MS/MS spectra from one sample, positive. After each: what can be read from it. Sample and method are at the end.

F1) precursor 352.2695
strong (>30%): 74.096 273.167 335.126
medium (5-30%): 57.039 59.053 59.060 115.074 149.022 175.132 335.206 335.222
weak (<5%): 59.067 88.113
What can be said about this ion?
Tentative composition C17H38NO6+. The call may need more than this one scan. Retention time: 420 s.

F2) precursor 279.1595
strong (>30%): 149.023 [C8H5O3+]
medium (5-30%): 121.029 [C7H5O2+] 205.086 [C12H13O3+ (C4H10O lost)] 279.159 [C16H23O4+ precursor]
Best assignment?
[M+H]+ of C16H22O4; a weak lead is Dibutyl phthalate, CCCCOC(=O)c1ccccc1C(=O)OCCCC or something close to it. Class: Benzene and substituted derivatives. Confidence 0.52. Retention time: 402 s.
Possible structures for C16H22O4 [M+H]+ (probability): Octyl hydrogen phthalate, CCCCCCCCOC(=O)c1ccccc1C(=O)O, p=30% | Dibutyl phthalate, CCCCOC(=O)c1ccccc1C(=O)OCCCC, p=10% | Diisobutyl phthalate, CC(C)COC(=O)c1ccccc1C(=O)OCC(C)C, p=6% | Butyl isobutyl phthalate, CCCCOC(=O)c1ccccc1C(=O)OCC(C)C, p=4% | none of these, p=50%

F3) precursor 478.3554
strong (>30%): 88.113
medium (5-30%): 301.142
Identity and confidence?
Fragments with one fitting formula: 88.113 C5H14N+. Formula candidates: C28H48NO5+ (65% of fragment height). Retention time: 403 s.

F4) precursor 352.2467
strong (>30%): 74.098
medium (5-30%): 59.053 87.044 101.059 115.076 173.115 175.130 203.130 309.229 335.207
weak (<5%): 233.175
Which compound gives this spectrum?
Tentative composition C20H34NO4+. The call may need more than this one scan. Retention time: 441 s.

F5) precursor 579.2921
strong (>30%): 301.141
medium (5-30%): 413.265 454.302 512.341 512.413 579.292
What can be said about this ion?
Tentative composition C32H44NaO8+. A better scan would help confirm this. Confidence 0.90. Retention time: 398 s.

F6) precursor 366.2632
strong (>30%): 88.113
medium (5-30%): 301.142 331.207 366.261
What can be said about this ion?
Fragments with one fitting formula: 88.113 C5H14N+. Formula candidates: C21H36NO4+ (44% of fragment height). Retention time: 389 s.

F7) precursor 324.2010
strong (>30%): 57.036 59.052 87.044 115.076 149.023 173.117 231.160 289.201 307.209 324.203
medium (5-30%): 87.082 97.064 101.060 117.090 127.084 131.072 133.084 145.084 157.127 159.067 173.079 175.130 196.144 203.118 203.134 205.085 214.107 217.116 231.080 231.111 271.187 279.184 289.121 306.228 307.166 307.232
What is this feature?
Tentative composition C14H30NO7+. The call may need more than this one scan. Retention time: 405 s.

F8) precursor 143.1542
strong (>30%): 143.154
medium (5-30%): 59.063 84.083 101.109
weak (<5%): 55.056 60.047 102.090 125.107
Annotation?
Tentative composition C8H19N2+. This ion alone may not settle the call. Retention time: 391 s.

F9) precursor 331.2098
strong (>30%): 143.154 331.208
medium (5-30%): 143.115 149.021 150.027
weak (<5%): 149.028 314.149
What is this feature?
Ion formula C15H32NaO6+; adduct and structure open. This ion alone may not settle the call. Some main peaks are unassigned, so the spectrum may be mixed. Retention time: 448 s.

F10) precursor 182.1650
strong (>30%): 84.081 [C5H10N+ (C5H10N2 lost)] 123.092 [C7H11N2+ (C3H9N lost)] 182.164 [C10H20N3+ precursor]
medium (5-30%): 58.073 99.090 101.109 [C5H13N2+ (C5H7N lost)] 122.066 122.101 123.106 124.077 139.021 140.115 141.139 [C8H17N2+ (C2H3N lost)] 164.112
weak (<5%): 56.969 57.048 58.065 [C3H8N+] 59.067 98.072 [C4H8N3+ (C6H12 lost)] 98.975 117.983 123.060 136.045 137.101 141.148 158.014 166.986
Best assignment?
Ion C10H20N3+, likely [M+H]+ of C10H19N3; structure open. Confidence 0.80. Retention time: 397 s.
Possible structures for C10H19N3 [M+H]+ (probability): N-(pyrrolidin-2-ylmethyl)-2,3,4,5-tetrahydropyridin-6-amine, C1CCC(NCC2CCCN2)=NC1, p=4% | 1-methyl-4-(2,3,4,5-tetrahydropyridin-6-yl)piperazine, CN1CCN(C2=NCCCC2)CC1, p=4% | CC(C)N1C(=N)N(C)C2CCCC21, p=3% | none of these, p=89%

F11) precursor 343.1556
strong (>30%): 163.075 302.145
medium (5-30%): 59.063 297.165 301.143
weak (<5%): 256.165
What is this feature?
Tentative composition C20H23O5+. Retention time: 400 s.

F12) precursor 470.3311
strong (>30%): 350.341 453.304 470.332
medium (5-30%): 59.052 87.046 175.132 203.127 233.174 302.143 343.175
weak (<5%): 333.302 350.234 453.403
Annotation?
Losses from the precursor: NH3 to 453.304. Formula candidates: C26H48NO4S+ (67% of fragment height). Retention time: 401 s.

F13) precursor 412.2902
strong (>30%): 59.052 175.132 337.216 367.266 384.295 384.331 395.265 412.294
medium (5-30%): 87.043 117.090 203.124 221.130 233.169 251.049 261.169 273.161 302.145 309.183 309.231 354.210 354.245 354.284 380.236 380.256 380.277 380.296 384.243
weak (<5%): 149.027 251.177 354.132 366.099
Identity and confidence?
Losses from the precursor: NH3 to 395.265, CO to 384.295, CH3NO to 367.266. Fragments with one fitting formula: 87.043 C4H7O2+. Retention time: 393 s.

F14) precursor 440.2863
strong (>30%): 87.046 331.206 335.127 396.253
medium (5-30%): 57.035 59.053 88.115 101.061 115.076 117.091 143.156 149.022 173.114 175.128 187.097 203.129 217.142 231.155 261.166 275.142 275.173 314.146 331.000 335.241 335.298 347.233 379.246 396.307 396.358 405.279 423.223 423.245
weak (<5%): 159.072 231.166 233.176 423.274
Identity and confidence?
Fragments with one fitting formula: 143.156 C8H19N2+, 57.035 C3H5O+. Retention time: 448 s.

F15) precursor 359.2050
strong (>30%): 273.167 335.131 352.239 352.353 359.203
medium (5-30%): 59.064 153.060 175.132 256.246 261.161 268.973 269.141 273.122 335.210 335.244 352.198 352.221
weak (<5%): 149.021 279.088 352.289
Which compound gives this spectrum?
Tentative composition C16H32NaO7+. This ion alone may not settle the call. Some main peaks are unassigned, so the spectrum may be mixed. Retention time: 420 s.

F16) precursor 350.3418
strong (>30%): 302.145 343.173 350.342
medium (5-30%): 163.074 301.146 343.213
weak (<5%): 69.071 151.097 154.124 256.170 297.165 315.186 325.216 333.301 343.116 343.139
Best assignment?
Tentative composition C23H44NO+. The call may need more than this one scan. Retention time: 400 s.

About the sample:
Source: Mus musculus
Run type: standard
Method: QTOF positive mode
Material: lipid standards
Project: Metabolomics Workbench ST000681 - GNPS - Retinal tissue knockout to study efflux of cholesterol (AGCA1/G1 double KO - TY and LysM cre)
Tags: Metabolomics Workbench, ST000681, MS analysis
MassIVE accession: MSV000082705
